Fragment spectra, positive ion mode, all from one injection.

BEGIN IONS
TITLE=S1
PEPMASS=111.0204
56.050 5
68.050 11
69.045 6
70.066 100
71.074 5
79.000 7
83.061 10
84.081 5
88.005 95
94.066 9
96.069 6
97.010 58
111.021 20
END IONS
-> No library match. No formula scored well. tR 316 s.

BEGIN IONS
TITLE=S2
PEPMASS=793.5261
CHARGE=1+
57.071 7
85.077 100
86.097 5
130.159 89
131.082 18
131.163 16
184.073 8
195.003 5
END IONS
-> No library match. No formula scored well. By mass alone: 131.082 C5H11N2O2+, 130.159 C8H20N+, 85.077 C4H9N2+, 57.071 C4H9+. tR 304 s.

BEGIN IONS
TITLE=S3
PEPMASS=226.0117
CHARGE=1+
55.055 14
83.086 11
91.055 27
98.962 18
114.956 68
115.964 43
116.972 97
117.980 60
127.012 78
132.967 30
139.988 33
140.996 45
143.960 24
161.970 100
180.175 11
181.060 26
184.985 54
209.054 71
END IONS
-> Reads as inorganic or metal-containing ion. tR 326 s.

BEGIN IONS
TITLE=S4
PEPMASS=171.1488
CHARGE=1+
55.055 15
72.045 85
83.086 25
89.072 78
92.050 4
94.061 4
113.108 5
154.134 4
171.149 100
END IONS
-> Likely formula C9H18N2O ([M+H]+, ion C9H19N2O+). tR 322 s.
Annotated peaks: 171.149 C9H19N2O+ (precursor); 113.108 C6H13N2+ loss of C3H6O; 92.050 C6H6N+ loss of C3H13NO; 89.072 C3H9N2O+ loss of C6H10; 83.086 C6H11+ loss of C3H8N2O; 72.045 C3H6NO+ loss of C6H13N; 55.055 C4H7+
Ranked candidates for C9H18N2O [M+H]+: 28% 3-Cyclohexyl-1,1-dimethylurea, CN(C)C(=O)NC1CCCCC1; 72% not listed

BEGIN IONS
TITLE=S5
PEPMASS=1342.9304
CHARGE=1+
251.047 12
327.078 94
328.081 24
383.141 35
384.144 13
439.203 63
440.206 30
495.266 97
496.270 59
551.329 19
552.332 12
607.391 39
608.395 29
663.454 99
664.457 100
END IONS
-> Tentative composition C84H130NO8P2+. Another ion of the same compound would help confirm this. tR 305 s.

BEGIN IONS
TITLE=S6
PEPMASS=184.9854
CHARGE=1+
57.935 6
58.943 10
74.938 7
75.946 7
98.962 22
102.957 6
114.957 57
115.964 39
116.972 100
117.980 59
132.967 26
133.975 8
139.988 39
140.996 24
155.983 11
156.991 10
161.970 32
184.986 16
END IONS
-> Reads as inorganic or metal-containing ion. tR 310 s.

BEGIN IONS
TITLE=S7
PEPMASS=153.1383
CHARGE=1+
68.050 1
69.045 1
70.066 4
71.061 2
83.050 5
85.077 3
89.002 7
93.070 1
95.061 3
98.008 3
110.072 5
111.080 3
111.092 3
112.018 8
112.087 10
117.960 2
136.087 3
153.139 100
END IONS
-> Tentative composition C9H17N2+. This scan alone may not settle the call. tR 328 s.

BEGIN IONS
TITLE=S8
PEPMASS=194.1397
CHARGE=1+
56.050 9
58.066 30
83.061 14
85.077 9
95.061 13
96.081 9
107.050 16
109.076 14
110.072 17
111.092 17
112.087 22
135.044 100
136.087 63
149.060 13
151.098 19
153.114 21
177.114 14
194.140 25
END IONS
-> Tentative composition C9H16N5+. tR 318 s.
Annotated peaks: 194.140 C9H16N5+ (precursor); 153.114 C7H13N4+ loss of C2H3N; 151.098 C7H11N4+ loss of C2H5N; 136.087 C7H10N3+ loss of C2H6N2; 112.087 C5H10N3+ loss of C4H6N2; 111.092 C6H11N2+ loss of C3H5N3; 110.072 C5H8N3+ loss of C4H8N2; 109.076 C6H9N2+ loss of C3H7N3; 96.081 C6H10N+ loss of C3H6N4; 95.061 C5H7N2+ loss of C4H9N3; 85.077 C4H9N2+; 83.061 C4H7N2+; 58.066 C3H8N+; 56.050 C3H6N+

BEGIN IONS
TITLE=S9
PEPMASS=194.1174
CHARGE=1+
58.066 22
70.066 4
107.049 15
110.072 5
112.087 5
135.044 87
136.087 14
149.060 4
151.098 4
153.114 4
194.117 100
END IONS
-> Likely formula C11H15NO2 ([M+H]+, ion C11H16NO2+). This scan alone may not settle the call. tR 328 s.
Annotated peaks: 194.117 C11H16NO2+ (precursor); 149.060 C9H9O2+ loss of C2H7N; 135.044 C8H7O2+ loss of C3H9N; 107.049 C7H7O+ loss of C4H9NO; 70.066 C4H8N+; 58.066 C3H8N+

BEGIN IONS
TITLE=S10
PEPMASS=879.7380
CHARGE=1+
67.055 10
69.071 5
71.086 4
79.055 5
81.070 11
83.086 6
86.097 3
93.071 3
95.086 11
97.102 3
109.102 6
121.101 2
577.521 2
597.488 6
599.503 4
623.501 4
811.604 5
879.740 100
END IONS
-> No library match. No formula scored well. By mass alone: 121.101 C9H13+, 109.102 C8H13+, 97.102 C7H13+, 95.086 C7H11+, 93.071 C7H9+, 86.097 C5H12N+, 83.086 C6H11+, 81.070 C6H9+, 79.055 C6H7+, 71.086 C5H11+, 69.071 C5H9+, 67.055 C5H7+. Possible markers: 86.097 (leucine or isoleucine immonium). tR 327 s.

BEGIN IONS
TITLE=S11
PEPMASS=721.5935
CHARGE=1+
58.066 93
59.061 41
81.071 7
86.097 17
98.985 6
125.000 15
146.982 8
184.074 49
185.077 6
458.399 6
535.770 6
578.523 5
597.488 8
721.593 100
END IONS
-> Tentative composition C40H83NO7P+. Likely class: Glycerophospholipids. What was isolated is the M+1 isotope of that ion. tR 312 s.

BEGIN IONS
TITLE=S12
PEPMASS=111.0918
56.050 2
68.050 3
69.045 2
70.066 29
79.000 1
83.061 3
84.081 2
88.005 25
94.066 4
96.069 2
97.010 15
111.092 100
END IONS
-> Ion formula C6H11N2+; adduct and structure open. tR 317 s.

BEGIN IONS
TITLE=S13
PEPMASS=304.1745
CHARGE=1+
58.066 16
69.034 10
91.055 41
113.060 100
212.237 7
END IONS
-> Likely C=C(C)C(=O)OCCOCCOCCOC(=O)C(=C)C (C14H22O6, [M+NH4]+). Likely class: Carboxylic acids and derivatives. tR 318 s.
Annotated peaks: 113.060 C6H9O2+ (piece *CCOC(=O)C(=C)C); 91.055 C7H7+; 69.034 C4H5O+ (piece *C(=O)C(=C)C)
Ranked candidates for C14H22O6 [M+NH4]+: 75% C=C(C)C(=O)OCCOCCOCCOC(=O)C(=C)C; 25% not listed

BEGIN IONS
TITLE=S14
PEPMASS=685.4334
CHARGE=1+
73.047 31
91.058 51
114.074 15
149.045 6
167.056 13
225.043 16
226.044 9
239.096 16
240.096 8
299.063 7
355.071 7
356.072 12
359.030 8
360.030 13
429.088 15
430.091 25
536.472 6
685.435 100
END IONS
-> Ion formula C42H63NaO4P+; adduct and structure open. Another ion of the same compound would help confirm this. tR 325 s.

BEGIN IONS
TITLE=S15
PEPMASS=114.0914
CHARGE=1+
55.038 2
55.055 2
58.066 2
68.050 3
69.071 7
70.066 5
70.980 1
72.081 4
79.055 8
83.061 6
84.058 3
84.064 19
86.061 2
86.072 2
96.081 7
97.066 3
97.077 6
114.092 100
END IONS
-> Ion formula C6H12NO+; adduct and structure open. tR 310 s.
Annotated peaks: 114.092 C6H12NO+ (precursor); 97.066 C6H9O+ loss of NH3; 96.081 C6H10N+ loss of H2O; 86.061 C4H8NO+ loss of C2H4; 79.055 C6H7+ loss of H2O + NH3; 72.081 C4H10N+ loss of C2H2O; 70.066 C4H8N+ loss of C2H4O; 69.071 C5H9+ loss of CH3NO; 68.050 C4H6N+ loss of C2H6O; 58.066 C3H8N+ loss of C3H4O; 55.055 C4H7+ loss of C2H5NO

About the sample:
Sample origin: Mus musculus
Instrument: Q Exactive Plus
Extract: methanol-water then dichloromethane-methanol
Health: influenza
Material: plasma
Method: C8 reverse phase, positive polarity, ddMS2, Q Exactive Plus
Treatment: influenza A virus infection
Latitude and longitude as deposited: 35.19 N, 97.44 W
Title: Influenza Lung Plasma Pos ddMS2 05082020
